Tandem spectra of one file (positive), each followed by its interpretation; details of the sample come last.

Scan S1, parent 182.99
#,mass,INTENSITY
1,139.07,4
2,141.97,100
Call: Likely inorganic or metal-containing ion. A better scan would help confirm this. Estimated probability 0.78. Elutes at 515 s. Collision energy 35.

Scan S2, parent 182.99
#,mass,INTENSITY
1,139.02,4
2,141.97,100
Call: Likely inorganic or metal-containing ion. Estimated probability 0.65. Elutes at 512 s. Collision energy 35.

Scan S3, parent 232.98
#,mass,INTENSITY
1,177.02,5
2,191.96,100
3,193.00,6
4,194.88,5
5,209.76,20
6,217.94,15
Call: Likely inorganic or metal-containing ion. A better scan would help confirm this. Estimated probability 0.78. Elutes at 516 s. Collision energy 35.

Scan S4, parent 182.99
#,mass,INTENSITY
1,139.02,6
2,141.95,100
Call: Likely inorganic or metal-containing ion. A better scan would help confirm this. Estimated probability 0.78. Elutes at 509 s. Collision energy 35.

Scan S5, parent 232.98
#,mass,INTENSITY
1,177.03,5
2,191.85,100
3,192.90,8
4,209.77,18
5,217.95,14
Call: Likely inorganic or metal-containing ion. A better scan would help confirm this. Estimated probability 0.78. Elutes at 511 s. Collision energy 35.

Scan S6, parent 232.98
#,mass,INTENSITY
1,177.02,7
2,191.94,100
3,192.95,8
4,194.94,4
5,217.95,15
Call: Likely inorganic or metal-containing ion. A better scan would help confirm this. Estimated probability 0.78. Elutes at 519 s. Collision energy 35.

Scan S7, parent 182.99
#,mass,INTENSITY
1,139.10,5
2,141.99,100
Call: Likely inorganic or metal-containing ion. A better scan would help confirm this. Estimated probability 0.78. Elutes at 507 s. Collision energy 35.

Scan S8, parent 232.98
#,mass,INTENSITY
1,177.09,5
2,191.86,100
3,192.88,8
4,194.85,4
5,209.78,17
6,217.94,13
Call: Likely inorganic or metal-containing ion. A better scan would help confirm this. Estimated probability 0.78. Elutes at 514 s. Collision energy 35.

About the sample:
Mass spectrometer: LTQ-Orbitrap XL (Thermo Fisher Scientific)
Run details: blank injection
Data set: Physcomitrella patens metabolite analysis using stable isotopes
